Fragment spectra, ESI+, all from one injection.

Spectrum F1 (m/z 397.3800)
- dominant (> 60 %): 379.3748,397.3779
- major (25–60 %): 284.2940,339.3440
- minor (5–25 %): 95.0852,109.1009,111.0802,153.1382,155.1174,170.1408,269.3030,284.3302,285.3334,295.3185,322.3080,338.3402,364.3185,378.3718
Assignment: Small ions: 153.1382 C9H17N2+, 109.1009 C8H13+, 95.0852 C7H11+. No confident formula. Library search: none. Elutes at 41.8 min.

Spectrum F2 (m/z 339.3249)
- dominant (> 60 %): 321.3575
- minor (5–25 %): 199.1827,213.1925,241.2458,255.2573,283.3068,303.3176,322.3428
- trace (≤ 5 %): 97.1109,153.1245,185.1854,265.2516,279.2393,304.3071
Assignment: Ion formula probably C22H43O2+. Much of the strong signal is not assigned to this ion. Elutes at 42.0 min.

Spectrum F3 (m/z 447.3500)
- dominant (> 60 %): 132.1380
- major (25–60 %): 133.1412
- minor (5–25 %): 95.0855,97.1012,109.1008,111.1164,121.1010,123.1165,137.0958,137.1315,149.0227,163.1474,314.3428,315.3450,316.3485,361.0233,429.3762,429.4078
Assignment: Small ions: 163.1474 C12H19+, 137.1315 C10H17+, 137.0958 C9H13O+, 132.1380 C7H18NO+, 123.1165 C9H15+, 121.1010 C9H13+, 111.1164 C8H15+, 109.1008 C8H13+, 97.1012 C7H13+, 95.0855 C7H11+. No confident formula. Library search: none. Elutes at 42.2 min.

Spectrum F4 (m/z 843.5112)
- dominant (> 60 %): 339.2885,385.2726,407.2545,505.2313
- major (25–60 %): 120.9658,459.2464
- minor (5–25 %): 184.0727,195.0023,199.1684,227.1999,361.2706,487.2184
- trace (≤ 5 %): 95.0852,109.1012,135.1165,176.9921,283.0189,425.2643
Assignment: Likely formula C46H77O10P ([M+Na]+, ion C46H77NaO10P+). Class: Glycerophospholipids. Elutes at 42.3 min.
Fragment ions: m/z 184.0727 C9H12O4+• | m/z 195.0023 C3H9NaO6P+ | m/z 199.1684 C12H23O2+ | m/z 227.1999 C14H27O2+ | m/z 283.0189 C6H13NaO9P+ | m/z 339.2885 C21H39O3+ | m/z 361.2706 C21H38NaO3+ | m/z 459.2464 C21H41NaO7P+ | m/z 487.2184 C25H37NaO6P+

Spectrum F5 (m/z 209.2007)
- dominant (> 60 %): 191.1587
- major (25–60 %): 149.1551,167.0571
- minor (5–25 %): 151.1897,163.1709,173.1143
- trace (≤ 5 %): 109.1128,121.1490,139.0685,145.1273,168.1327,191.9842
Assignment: Composition C13H25N2+; not identified further. A better scan would help confirm this. Much of the strong signal is not assigned to this ion. Elutes at 42.4 min.

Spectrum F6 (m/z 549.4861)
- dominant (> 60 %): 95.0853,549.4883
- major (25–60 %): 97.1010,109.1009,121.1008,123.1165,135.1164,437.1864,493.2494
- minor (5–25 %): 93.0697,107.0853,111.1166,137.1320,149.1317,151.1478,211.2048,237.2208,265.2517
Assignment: Likely formula C35H66O5 ([M+H-H2O]+, ion C35H65O4+). Class: Glycerolipids. Elutes at 42.5 min.
Fragment ions: m/z 93.0697 C7H9+ | m/z 95.0853 C7H11+ | m/z 97.1010 C7H13+ | m/z 107.0853 C8H11+ | m/z 109.1009 C8H13+ | m/z 111.1166 C8H15+ | m/z 121.1008 C9H13+ | m/z 123.1165 C9H15+ | m/z 135.1164 C10H15+ | m/z 137.1320 C10H17+ | m/z 149.1317 C11H17+ | m/z 151.1478 C11H19+ | m/z 211.2048 C14H27O+ | m/z 237.2208 C16H29O+ | m/z 265.2517 C18H33O+ | m/z 549.4883 C35H65O4+ precursor

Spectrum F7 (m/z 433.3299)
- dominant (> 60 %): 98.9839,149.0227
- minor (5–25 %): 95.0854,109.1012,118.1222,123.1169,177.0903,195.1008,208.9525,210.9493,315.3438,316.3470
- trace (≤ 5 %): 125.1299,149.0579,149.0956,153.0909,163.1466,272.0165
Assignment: Ion formula probably C27H45O4+. Elutes at 42.6 min.

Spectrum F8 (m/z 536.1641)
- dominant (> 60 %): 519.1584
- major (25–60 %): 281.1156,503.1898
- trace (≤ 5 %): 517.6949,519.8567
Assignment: Reads as siloxane background ion. A better scan would help confirm this. Elutes at 42.6 min.

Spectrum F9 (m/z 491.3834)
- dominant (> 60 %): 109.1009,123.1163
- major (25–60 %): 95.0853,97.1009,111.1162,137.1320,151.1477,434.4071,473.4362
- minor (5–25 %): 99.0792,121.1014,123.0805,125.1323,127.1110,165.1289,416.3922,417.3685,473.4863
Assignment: Small ions: 151.1477 C11H19+, 137.1320 C10H17+, 125.1323 C9H17+, 123.1163 C9H15+, 123.0805 C8H11O+, 121.1014 C9H13+, 111.1162 C8H15+, 109.1009 C8H13+, 97.1009 C7H13+, 95.0853 C7H11+. No confident formula. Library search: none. Elutes at 42.7 min.

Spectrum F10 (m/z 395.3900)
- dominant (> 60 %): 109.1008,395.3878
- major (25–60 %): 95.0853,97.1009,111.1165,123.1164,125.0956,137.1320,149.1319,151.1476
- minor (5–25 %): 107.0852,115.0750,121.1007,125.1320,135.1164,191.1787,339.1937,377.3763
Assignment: Likely formula C26H50O2 ([M+H]+, ion C26H51O2+). Elutes at 42.8 min.
Fragment ions: m/z 95.0853 C7H11+ | m/z 97.1009 C7H13+ | m/z 107.0852 C8H11+ | m/z 109.1008 C8H13+ | m/z 111.1165 C8H15+ | m/z 115.0750 C6H11O2+ | m/z 121.1007 C9H13+ | m/z 123.1164 C9H15+ | m/z 125.0956 C8H13O+ | m/z 125.1320 C9H17+ | m/z 135.1164 C10H15+ | m/z 137.1320 C10H17+ | m/z 149.1319 C11H17+ | m/z 151.1476 C11H19+ | m/z 191.1787 C14H23+ | m/z 377.3763 C26H49O+ loss of H2O | m/z 395.3878 C26H51O2+ precursor

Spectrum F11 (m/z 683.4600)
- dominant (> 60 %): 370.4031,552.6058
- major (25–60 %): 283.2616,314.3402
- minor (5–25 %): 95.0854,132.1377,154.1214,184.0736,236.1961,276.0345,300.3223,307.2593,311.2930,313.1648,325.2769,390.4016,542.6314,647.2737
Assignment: Small ions: 132.1377 C7H18NO+, 95.0854 C7H11+. No confident formula. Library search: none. Elutes at 42.9 min.

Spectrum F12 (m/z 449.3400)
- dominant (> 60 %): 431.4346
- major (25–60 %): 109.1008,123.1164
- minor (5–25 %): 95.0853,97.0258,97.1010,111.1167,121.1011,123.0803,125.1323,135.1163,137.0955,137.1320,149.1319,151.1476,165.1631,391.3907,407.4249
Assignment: Small ions: 165.1631 C12H21+, 151.1476 C11H19+, 149.1319 C11H17+, 137.1320 C10H17+, 135.1163 C10H15+, 125.1323 C9H17+, 123.1164 C9H15+, 123.0803 C8H11O+, 121.1011 C9H13+, 111.1167 C8H15+, 109.1008 C8H13+, 97.1010 C7H13+, 95.0853 C7H11+. No confident formula. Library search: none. Elutes at 43.0 min.

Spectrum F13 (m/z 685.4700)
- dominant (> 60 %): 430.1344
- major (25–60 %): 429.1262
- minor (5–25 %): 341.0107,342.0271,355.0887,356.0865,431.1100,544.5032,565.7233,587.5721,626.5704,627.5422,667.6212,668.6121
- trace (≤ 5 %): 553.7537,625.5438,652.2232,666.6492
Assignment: Reads as siloxane background ion. A better scan would help confirm this. Elutes at 43.3 min.

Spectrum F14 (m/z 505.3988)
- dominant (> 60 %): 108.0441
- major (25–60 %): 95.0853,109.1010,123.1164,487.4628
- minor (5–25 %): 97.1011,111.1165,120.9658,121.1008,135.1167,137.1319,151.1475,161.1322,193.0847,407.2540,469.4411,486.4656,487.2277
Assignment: Small ions: 161.1322 C12H17+, 151.1475 C11H19+, 137.1319 C10H17+, 135.1167 C10H15+, 123.1164 C9H15+, 121.1008 C9H13+, 111.1165 C8H15+, 109.1010 C8H13+, 97.1011 C7H13+, 95.0853 C7H11+. Ranked ion formulas (unconfirmed): C30H53N2O4+ (score 0.34, explains 70%). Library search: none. Elutes at 43.3 min.

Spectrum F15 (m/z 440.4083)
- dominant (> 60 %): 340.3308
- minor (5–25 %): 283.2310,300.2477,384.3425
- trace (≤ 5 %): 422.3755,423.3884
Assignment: Composition C27H54NO3+; not identified further. A better scan would help confirm this. Elutes at 43.4 min.

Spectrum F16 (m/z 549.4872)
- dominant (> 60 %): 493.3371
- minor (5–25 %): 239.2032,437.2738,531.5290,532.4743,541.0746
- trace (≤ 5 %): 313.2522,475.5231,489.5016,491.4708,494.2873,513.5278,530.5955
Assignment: Ion formula probably C35H65O4+. A better scan would help confirm this. Much of the strong signal is not assigned to this ion. Elutes at 43.6 min.

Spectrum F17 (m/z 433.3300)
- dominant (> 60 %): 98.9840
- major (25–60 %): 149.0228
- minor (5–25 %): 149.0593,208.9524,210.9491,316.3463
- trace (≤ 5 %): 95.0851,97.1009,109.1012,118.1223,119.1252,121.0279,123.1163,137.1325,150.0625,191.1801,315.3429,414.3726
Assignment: Ion formula probably C27H45O4+. Much of the strong signal is not assigned to this ion. Elutes at 43.7 min.

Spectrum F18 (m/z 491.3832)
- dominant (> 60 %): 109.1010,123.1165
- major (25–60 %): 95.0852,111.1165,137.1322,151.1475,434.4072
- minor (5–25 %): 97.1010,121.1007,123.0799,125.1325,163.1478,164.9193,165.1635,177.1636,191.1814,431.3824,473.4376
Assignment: Small ions: 165.1635 C12H21+, 163.1478 C12H19+, 151.1475 C11H19+, 137.1322 C10H17+, 125.1325 C9H17+, 123.1165 C9H15+, 121.1007 C9H13+, 111.1165 C8H15+, 109.1010 C8H13+, 97.1010 C7H13+, 95.0852 C7H11+. Ranked ion formulas (unconfirmed): C29H51N2O4+ (score 0.49, explains 80%). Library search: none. Elutes at 43.9 min.

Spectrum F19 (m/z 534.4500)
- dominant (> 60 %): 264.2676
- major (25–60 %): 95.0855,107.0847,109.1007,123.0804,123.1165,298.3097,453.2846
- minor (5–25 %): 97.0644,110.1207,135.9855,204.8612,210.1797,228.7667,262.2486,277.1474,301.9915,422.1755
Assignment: Ion formula probably C33H60NO4+. Elutes at 43.9 min.
Fragment ions: m/z 95.0855 C7H11+ | m/z 97.0644 C6H9O+ | m/z 107.0847 C8H11+ | m/z 109.1007 C8H13+ | m/z 123.0804 C8H11O+ | m/z 123.1165 C9H15+ | m/z 264.2676 C18H34N+ | m/z 298.3097 C19H40NO+

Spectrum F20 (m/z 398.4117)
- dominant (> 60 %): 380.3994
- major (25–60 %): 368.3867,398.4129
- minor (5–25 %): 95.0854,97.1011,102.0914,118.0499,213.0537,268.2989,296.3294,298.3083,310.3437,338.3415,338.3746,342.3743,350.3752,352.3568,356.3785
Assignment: Small ions: 118.0499 C4H8NO3+, 102.0914 C5H12NO+, 97.1011 C7H13+, 95.0854 C7H11+. No confident formula. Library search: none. Elutes at 44.2 min.

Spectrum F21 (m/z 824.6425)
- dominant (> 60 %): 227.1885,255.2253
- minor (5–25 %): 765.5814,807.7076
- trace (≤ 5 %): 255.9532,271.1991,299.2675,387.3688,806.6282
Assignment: Composition C44H90NO12+; not identified further. A better scan would help confirm this. Much of the strong signal is not assigned to this ion. Elutes at 44.3 min.

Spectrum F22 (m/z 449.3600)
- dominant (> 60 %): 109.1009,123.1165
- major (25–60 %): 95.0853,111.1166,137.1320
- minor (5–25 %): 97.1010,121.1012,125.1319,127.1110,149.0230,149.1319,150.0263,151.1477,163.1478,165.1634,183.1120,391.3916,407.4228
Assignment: Ranked ion formulas (unconfirmed): C28H49O4+ (score 0.56, explains 80%). Assuming C28H49O4+: fragment formulas: 165.1634 C12H21+, 163.1478 C12H19+, 151.1477 C11H19+, 149.1319 C11H17+, 149.0230 C8H5O3+, 137.1320 C10H17+, 127.1110 C8H15O+, 125.1319 C9H17+, 123.1165 C9H15+, 121.1012 C9H13+, 111.1166 C8H15+, 109.1009 C8H13+, 97.1010 C7H13+, 95.0853 C7H11+. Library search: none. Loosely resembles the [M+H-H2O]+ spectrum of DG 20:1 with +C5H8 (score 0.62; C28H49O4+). Elutes at 44.4 min.

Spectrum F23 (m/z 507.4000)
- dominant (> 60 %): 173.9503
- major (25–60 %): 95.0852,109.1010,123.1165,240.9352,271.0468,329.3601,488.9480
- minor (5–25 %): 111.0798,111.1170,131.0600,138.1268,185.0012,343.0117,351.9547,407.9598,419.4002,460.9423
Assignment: Small ions: 138.1268 C9H16N+, 131.0600 C8H7N2+, 123.1165 C9H15+, 111.1170 C8H15+, 109.1010 C8H13+, 95.0852 C7H11+. No confident formula. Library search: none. Elutes at 44.7 min.

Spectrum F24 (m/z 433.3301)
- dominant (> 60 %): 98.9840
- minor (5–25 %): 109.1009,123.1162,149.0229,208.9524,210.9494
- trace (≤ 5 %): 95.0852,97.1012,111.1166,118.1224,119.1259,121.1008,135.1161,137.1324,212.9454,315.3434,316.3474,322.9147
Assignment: Ion formula probably C27H45O4+. A better scan would help confirm this. Elutes at 44.8 min.

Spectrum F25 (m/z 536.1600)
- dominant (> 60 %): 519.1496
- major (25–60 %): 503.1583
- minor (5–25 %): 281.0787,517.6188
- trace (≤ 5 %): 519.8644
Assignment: Reads as siloxane background ion. A better scan would help confirm this. Elutes at 44.8 min.

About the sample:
Organism: Homo sapiens
Mass spectrometer: LTQ Orbitrap Velos
Preparation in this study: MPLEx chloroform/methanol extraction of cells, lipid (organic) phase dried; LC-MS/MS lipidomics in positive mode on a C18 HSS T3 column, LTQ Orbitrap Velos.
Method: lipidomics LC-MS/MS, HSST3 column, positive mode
Material: primary lung fibroblasts
Time: 0 h
Treatment: mock infection (control)
Data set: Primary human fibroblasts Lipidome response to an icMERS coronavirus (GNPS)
Keywords: omics, lipidomics, MERS-CoV, CoronaMassKB
